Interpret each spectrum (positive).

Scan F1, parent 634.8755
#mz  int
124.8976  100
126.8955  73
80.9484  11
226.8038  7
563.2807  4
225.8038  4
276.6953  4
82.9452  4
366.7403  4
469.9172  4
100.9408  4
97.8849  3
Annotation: Likely inorganic or metal-containing ion. Confidence 0.80. tR 0.6 min.

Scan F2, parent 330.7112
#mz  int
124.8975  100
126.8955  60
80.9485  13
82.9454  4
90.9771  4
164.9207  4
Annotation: Likely inorganic or metal-containing ion. Confidence 0.80. tR 0.6 min.

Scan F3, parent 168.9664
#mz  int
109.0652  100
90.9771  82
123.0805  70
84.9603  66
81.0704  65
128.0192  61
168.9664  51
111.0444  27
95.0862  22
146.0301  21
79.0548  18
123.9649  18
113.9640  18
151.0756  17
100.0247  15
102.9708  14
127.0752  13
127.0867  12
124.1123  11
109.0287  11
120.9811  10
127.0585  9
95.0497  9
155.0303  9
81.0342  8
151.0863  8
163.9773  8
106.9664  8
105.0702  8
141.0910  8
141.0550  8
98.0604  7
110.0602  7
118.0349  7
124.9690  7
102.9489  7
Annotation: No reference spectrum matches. No formula scored well. tR 0.8 min.

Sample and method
Source given for the study: environmental samples
Instrument: Q Exactive
Preparation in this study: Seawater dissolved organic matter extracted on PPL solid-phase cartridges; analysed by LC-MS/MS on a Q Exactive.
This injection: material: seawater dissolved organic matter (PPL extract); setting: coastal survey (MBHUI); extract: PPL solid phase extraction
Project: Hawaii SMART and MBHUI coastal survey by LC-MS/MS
